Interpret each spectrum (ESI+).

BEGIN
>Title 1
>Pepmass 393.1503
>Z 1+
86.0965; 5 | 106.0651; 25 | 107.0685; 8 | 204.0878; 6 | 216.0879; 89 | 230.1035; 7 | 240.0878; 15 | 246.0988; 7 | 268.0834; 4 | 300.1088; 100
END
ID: [M+H]+ of C16H20N6O6; best candidate, uncertain: COC(=O)NC(C(=O)OC)C(O)Cc1c(C)nc2n(C)c3nc[nH]c3c(=O)n12. Class: Carboxylic acids and derivatives. RT = 2.9 min.
Fragment ions: 86.0965 = C5H12N+ | 106.0651 = C7H8N+ | 204.0878 = C9H10N5O+ | 216.0879 = C10H10N5O+ | 230.1035 = C11H12N5O+ | 240.0878 = C12H10N5O+ | 246.0988 = C11H12N5O2+ | 268.0834 = C13H10N5O2+ | 300.1088 = C14H14N5O3+ loss of C2H7NO3
Structure candidates for C16H20N6O6 [M+H]+, most likely first: COC(=O)NC(C(=O)OC)C(O)Cc1c(C)nc2n(C)c3nc[nH]c3c(=O)n12 0.65 | COC(=O)NC(CC(O)c1c(C)nc2n(C)c3nc[nH]c3c(=O)n12)C(=O)OC (in silico) 0.03 | not listed 0.32

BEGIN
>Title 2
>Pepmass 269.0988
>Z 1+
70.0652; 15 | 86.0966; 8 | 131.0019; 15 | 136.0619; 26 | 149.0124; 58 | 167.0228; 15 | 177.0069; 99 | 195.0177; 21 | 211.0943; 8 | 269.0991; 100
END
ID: Low-mass fragments fit 136.0619 C5H6N5+. RT = 3.0 min

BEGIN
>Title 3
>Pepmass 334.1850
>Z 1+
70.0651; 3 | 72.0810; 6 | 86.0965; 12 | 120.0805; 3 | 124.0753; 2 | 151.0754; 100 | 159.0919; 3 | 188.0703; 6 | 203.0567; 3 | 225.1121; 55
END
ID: Ion formula probably C15H28NO7+. This scan alone may not settle the call. RT = 3.0 min.
Fragment ions: 72.0810 = C4H10N+ | 86.0965 = C5H12N+ | 151.0754 = C9H11O2+ | 225.1121 = C12H17O4+

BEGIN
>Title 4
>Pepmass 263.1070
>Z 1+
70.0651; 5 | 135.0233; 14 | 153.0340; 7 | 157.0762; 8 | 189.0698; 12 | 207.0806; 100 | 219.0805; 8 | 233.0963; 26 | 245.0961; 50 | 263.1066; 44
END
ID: Losses from the precursor: CH2O to 233.0963. Low-mass fragments fit 157.0762 C10H9N2+. RT = 3.1 min

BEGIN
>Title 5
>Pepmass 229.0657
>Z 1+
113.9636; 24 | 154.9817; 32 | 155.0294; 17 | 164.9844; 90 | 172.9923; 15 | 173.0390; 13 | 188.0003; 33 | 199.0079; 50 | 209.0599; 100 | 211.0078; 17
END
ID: Losses from the precursor: HF to 209.0599. RT = 3.2 min

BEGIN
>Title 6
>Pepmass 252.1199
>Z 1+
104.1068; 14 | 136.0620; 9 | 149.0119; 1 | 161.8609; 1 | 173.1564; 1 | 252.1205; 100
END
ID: Ion formula probably C11H19NNaO4+. This scan alone may not settle the call. RT = 3.2 min.
Fragment ions: 104.1068 = C5H14NO+ | 252.1205 = C11H19NNaO4+ (precursor)

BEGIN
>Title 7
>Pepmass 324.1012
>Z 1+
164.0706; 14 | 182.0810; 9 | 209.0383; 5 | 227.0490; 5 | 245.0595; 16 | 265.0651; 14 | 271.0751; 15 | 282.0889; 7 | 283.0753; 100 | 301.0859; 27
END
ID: Likely metal adduct ion. RT = 3.4 min

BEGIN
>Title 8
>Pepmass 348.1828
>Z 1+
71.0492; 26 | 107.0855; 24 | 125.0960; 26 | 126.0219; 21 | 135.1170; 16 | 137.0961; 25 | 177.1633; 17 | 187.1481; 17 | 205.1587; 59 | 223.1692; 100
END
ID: Likely formula C16H29NO5S ([M+H]+, ion C16H30NO5S+). RT = 3.4 min.
Fragment ions: 71.0492 = C4H7O+ | 107.0855 = C8H11+ | 125.0960 = C8H13O+ | 126.0219 = C2H8NO3S+ | 135.1170 = C10H15+ | 137.0961 = C9H13O+ | 177.1633 = C13H21+ | 187.1481 = C14H19+ | 205.1587 = C14H21O+ | 223.1692 = C14H23O2+

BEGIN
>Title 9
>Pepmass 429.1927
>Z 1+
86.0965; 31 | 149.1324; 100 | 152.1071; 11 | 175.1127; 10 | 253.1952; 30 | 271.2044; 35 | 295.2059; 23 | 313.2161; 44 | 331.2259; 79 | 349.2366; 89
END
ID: Losses from the precursor: SO3 to 349.2366. Low-mass fragments fit 152.1071 C9H14NO+, 149.1324 C11H17+, 86.0965 C5H12N+. RT = 3.5 min

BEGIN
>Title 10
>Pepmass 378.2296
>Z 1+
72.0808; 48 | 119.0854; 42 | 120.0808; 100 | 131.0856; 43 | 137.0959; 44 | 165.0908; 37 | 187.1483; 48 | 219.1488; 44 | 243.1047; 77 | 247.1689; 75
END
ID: Low-mass fragments fit 137.0959 C9H13O+, 131.0856 C10H11+, 120.0808 C8H10N+, 119.0854 C9H11+, 72.0808 C4H10N+. Tentative formulas, best first: C18H36NO5S+ (score 0.36, explains 84%). RT = 3.6 min

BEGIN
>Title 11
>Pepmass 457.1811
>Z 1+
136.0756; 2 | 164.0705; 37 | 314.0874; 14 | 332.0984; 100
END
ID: Tentative formulas, best first: C20H29N2O10+ (score 0.12, explains 100%). RT = 3.6 min

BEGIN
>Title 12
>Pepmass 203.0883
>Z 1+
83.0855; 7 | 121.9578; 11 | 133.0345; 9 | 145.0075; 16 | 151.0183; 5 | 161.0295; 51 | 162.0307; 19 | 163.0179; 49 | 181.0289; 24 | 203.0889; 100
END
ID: Ion formula probably C7H16NaO5+. Another ion of the same compound would help confirm this. Some main peaks are unassigned, so the spectrum may be mixed. RT = 3.7 min

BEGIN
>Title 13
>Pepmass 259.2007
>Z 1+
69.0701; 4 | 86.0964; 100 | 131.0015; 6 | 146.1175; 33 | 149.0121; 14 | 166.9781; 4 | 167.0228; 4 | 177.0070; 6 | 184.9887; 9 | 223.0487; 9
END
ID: Likely formula C13H26N2O3 ([M+H]+, ion C13H27N2O3+). Class: Carboxylic acids and derivatives. This scan alone may not settle the call. RT = 3.7 min.
Fragment ions: 86.0964 = C5H12N+ | 146.1175 = C7H16NO2+

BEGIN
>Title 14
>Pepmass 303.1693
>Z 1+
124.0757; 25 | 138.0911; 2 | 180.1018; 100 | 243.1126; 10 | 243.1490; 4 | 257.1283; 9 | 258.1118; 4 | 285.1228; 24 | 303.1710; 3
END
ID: Ion formula probably C17H23N2O3+. RT = 3.7 min.
Fragment ions: 124.0757 = C7H10NO+ | 180.1018 = C10H14NO2+ | 243.1126 = C14H15N2O2+ loss of C3H8O | 257.1283 = C15H17N2O2+ loss of C2H6O | 303.1710 = C17H23N2O3+ (precursor)

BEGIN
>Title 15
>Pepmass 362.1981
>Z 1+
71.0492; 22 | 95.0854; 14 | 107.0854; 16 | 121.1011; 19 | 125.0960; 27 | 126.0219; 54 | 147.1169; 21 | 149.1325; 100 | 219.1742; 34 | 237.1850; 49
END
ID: Likely formula C17H31NO5S ([M+H]+, ion C17H32NO5S+). RT = 3.7 min.
Fragment ions: 71.0492 = C4H7O+ | 95.0854 = C7H11+ | 107.0854 = C8H11+ | 121.1011 = C9H13+ | 125.0960 = C8H13O+ | 126.0219 = C2H8NO3S+ | 147.1169 = C11H15+ | 149.1325 = C11H17+ | 219.1742 = C15H23O+ | 237.1850 = C15H25O2+

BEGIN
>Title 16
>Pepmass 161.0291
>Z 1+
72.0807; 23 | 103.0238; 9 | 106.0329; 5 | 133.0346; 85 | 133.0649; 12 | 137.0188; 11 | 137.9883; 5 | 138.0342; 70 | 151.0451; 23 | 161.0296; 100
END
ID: Reads as magnesium adduct ion (MgC4H9O5+). RT = 3.9 min

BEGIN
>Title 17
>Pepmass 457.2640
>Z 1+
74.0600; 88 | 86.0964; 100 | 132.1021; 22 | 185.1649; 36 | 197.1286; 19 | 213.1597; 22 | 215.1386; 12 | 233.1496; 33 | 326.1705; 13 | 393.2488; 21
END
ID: Likely formula C21H36N4O7 ([M+H]+, ion C21H37N4O7+). Class: Polypeptides. RT = 3.9 min.
Fragment ions: 74.0600 = C3H8NO+ | 86.0964 = C5H12N+ | 132.1021 = C6H14NO2+ | 185.1649 = C10H21N2O+ | 197.1286 = C10H17N2O2+ | 213.1597 = C11H21N2O2+ | 215.1386 = C10H19N2O3+ | 233.1496 = C10H21N2O4+ | 326.1705 = C15H24N3O5+ | 393.2488 = C20H33N4O4+ loss of CH2O2 + H2O

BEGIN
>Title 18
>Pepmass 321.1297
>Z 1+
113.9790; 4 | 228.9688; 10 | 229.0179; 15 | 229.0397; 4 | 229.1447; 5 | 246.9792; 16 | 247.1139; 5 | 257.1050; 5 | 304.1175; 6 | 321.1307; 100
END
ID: Ion formula probably C15H22NaO6+. This scan alone may not settle the call. RT = 3.9 min

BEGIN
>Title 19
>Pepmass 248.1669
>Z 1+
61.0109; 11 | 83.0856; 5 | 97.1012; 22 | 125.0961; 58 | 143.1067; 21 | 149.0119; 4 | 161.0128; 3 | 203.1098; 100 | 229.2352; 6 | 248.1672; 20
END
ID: Losses from the precursor: C2H7N to 203.1098. Tentative formulas, best first: C12H26NO2S+ (score 0.87, explains 80%). If right, neutral C12H25NO2S, [M+H]+. If C12H26NO2S+: assigned ions: 203.1098 C10H19O2S+, 143.1067 C8H15O2+, 125.0961 C8H13O+, 97.1012 C7H13+, 83.0856 C6H11+, 61.0109 C2H5S+. RT = 3.9 min

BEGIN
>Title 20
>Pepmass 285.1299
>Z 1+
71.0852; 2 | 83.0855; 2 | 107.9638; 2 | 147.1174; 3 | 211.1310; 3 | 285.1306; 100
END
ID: Ion formula probably C12H22NaO6+. RT = 4.0 min.
Fragment ions: 71.0852 = C5H11+ | 83.0855 = C6H11+ | 147.1174 = C11H15+ | 211.1310 = C10H20NaO3+ loss of C2H2O3 | 285.1306 = C12H22NaO6+ (precursor)

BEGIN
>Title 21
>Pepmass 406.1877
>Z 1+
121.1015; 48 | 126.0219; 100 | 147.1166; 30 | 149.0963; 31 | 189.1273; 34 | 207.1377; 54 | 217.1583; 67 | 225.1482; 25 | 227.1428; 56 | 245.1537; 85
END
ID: Likely formula C18H31NO7S ([M+H]+, ion C18H32NO7S+). RT = 4.1 min.
Fragment ions: 121.1015 = C9H13+ | 126.0219 = C2H8NO3S+ | 147.1166 = C11H15+ | 149.0963 = C10H13O+ | 189.1273 = C13H17O+ | 207.1377 = C13H19O2+ | 217.1583 = C15H21O+ | 225.1482 = C13H21O3+ | 227.1428 = C16H19O+ | 245.1537 = C16H21O2+
Structure candidates for C18H31NO7S [M+H]+, most likely first: CCCCCC(O)C=CC1C(O)CC(=O)C1CCC(=O)NCCS(=O)(=O)O 0.10 | not listed 0.90

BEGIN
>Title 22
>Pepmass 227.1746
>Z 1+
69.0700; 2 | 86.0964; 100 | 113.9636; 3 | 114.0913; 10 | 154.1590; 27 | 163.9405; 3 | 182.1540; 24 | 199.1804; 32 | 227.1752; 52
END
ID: Tentatively Cyclo(L-leucyl-leucyl), CC(C)CC1NC(=O)C(CC(C)C)NC1=O or a related isomer (C12H22N2O2, [M+H]+). Class: Carboxylic acids and derivatives. RT = 4.2 min.
Fragment ions: 86.0964 = C5H12N+ | 114.0913 = C6H12NO+ | 154.1590 = C10H20N+ loss of C2H3NO2 | 182.1540 = C11H20NO+ loss of CH3NO | 199.1804 = C11H23N2O+ loss of CO | 227.1752 = C12H23N2O2+ (precursor)
Structure candidates for C12H22N2O2 [M+H]+, most likely first: Cyclo(L-leucyl-leucyl), CC(C)CC1NC(=O)C(CC(C)C)NC1=O 0.51 | Cyclo-(Leu-Ile), CCC(C)C1N=C(O)C(CC(C)C)N=C1O 0.04 | not listed 0.45

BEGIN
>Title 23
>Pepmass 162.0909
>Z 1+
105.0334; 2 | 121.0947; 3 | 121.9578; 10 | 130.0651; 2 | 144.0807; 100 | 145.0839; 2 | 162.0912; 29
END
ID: Likely Indole-3-ethanol, OCCc1c[nH]c2ccccc12 (C10H11NO, [M+H]+). Class: Indoles and derivatives. RT = 4.2 min.
Fragment ions: 144.0807 = C10H10N+ loss of H2O | 162.0912 = C10H12NO+ (precursor)
Structure candidates for C10H11NO [M+H]+, most likely first: Indole-3-ethanol, OCCc1c[nH]c2ccccc12 0.71 | not listed 0.29

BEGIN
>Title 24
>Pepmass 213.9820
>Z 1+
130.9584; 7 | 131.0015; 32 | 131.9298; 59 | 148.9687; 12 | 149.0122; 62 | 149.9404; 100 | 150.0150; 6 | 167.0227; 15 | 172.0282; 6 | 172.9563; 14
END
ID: Likely inorganic or metal-containing ion. RT = 4.4 min

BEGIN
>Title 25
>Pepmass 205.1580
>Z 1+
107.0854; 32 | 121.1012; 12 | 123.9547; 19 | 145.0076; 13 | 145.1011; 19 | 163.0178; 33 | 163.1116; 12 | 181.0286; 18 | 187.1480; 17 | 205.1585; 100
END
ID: Composition C14H21O+; not identified further. RT = 4.5 min.
Fragment ions: 107.0854 = C8H11+ loss of C6H10O | 121.1012 = C9H13+ loss of C5H8O | 145.1011 = C11H13+ loss of C3H8O | 163.1116 = C11H15O+ loss of C3H6 | 187.1480 = C14H19+ loss of H2O | 205.1585 = C14H21O+ (precursor)

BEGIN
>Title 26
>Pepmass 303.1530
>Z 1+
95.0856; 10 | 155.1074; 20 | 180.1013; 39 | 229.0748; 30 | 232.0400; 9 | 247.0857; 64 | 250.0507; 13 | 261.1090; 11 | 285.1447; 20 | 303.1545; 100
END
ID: Losses from the precursor: H2O to 285.1447. Low-mass fragments fit 95.0856 C7H11+. RT = 4.5 min

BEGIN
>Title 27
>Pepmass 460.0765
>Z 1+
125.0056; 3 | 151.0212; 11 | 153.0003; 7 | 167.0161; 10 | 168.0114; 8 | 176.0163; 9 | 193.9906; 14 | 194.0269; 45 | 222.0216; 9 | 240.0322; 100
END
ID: Tentative formulas, best first: C13H23N3O11PS+ (score 0.82, explains 100%). If right, neutral C13H22N3O11PS, [M+H]+. If C13H23N3O11PS+: fragment formulas: 194.0269 C9H8NO2S+, 176.0163 C9H6NOS+, 168.0114 C7H6NO2S+, 167.0161 C8H7O2S+, 153.0003 C7H5O2S+, 151.0212 C8H7OS+. RT = 4.5 min

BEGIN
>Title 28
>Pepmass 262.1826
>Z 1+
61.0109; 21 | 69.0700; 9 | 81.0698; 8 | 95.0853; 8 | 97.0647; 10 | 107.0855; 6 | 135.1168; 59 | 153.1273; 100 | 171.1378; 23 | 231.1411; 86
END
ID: Losses from the precursor: CH5N to 231.1411. Tentative formulas, best first: C13H28NO2S+ (score 0.89, explains 100%). If right, neutral C13H27NO2S, [M+H]+. If C13H28NO2S+: fragments: 231.1411 C12H23O2S+, 171.1378 C10H19O2+, 153.1273 C10H17O+, 135.1168 C10H15+, 107.0855 C8H11+, 97.0647 C6H9O+, 95.0853 C7H11+, 81.0698 C6H9+, 69.0700 C5H9+, 61.0109 C2H5S+. RT = 4.6 min

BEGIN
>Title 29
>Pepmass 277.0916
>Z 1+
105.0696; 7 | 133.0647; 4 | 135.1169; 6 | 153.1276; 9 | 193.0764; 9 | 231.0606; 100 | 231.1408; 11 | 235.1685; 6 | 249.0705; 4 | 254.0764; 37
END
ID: Unassigned. RT = 4.6 min

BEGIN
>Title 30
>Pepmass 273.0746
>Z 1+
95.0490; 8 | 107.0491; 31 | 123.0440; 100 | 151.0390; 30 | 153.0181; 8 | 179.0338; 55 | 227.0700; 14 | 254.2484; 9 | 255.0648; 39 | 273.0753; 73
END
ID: [M+H]+ of C15H12O5; best candidate, uncertain: BIDD:ER0071, O=C1c2c(O)cc(O)cc2OCC1c1ccc(O)cc1. Class: Isoflavonoids. RT = 4.6 min.
Fragment ions: 95.0490 = C6H7O+ | 107.0491 = C7H7O+ | 123.0440 = C7H7O2+ | 151.0390 = C8H7O3+ | 153.0181 = C7H5O4+ | 179.0338 = C9H7O4+ loss of C6H6O | 227.0700 = C14H11O3+ loss of CH2O2 | 255.0648 = C15H11O4+ loss of H2O | 273.0753 = C15H13O5+ (precursor)
Structure candidates for C15H12O5 [M+H]+, most likely first: BIDD:ER0071, O=C1c2c(O)cc(O)cc2OCC1c1ccc(O)cc1 0.52 | 6-Hydroxydihydrodaidzein, O=C1c2cc(O)c(O)cc2OCC1c1ccc(O)cc1 0.18 | 8-Hydroxydihydrodaidzein, O=C1c2ccc(O)c(O)c2OCC1c1ccc(O)cc1 0.05 | 7,8-dihydroxy-3-(4-hydroxyphenyl)-3,4-dihydrochromen-2-one, O=C1Oc2c(ccc(O)c2O)CC1c1ccc(O)cc1 0.04 | not listed 0.21

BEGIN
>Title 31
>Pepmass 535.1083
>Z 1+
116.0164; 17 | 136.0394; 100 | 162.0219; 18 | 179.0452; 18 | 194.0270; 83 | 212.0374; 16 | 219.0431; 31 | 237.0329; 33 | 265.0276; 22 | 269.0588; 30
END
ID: Tentative formulas, best first: C26H23N4O5S2+ (score 0.18, explains 100%). RT = 4.7 min

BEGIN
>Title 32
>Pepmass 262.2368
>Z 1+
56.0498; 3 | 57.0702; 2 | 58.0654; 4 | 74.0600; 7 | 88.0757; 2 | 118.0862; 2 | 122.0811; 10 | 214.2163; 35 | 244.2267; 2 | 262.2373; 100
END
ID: Tentatively N,N-bis(2-hydroxyethyl)decan-1-amine oxide, CCCCCCCCCC[N+]([O-])(CCO)CCO or a related isomer (C14H31NO3, [M+H]+). RT = 4.7 min.
Fragment ions: 56.0498 = C3H6N+ | 57.0702 = C4H9+ | 58.0654 = C3H8N+ | 74.0600 = C3H8NO+ | 88.0757 = C4H10NO+ | 118.0862 = C5H12NO2+ | 122.0811 = C4H12NO3+ | 214.2163 = C13H28NO+ loss of CH4O2 | 244.2267 = C14H30NO2+ loss of H2O | 262.2373 = C14H32NO3+ (precursor)
Structure candidates for C14H31NO3 [M+H]+, most likely first: N,N-bis(2-hydroxyethyl)decan-1-amine oxide, CCCCCCCCCC[N+]([O-])(CCO)CCO 0.65 | not listed 0.35

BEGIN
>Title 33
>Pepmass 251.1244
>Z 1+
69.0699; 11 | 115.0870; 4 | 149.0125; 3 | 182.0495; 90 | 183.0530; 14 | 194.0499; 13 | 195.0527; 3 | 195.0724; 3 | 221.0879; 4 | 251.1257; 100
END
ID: Composition C12H20NaO4+; not identified further. This scan alone may not settle the call. RT = 4.8 min

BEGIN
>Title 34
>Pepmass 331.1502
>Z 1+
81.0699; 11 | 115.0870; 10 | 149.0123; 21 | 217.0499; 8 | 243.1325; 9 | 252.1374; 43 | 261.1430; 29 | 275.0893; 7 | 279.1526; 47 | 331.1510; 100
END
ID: Losses from the precursor: C4H8 to 275.0893. Low-mass fragments fit 115.0870 C5H11N2O+, 81.0699 C6H9+. RT = 5.0 min

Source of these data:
Organism or sample type: Felis margarita
MS platform: Q Exactive
Study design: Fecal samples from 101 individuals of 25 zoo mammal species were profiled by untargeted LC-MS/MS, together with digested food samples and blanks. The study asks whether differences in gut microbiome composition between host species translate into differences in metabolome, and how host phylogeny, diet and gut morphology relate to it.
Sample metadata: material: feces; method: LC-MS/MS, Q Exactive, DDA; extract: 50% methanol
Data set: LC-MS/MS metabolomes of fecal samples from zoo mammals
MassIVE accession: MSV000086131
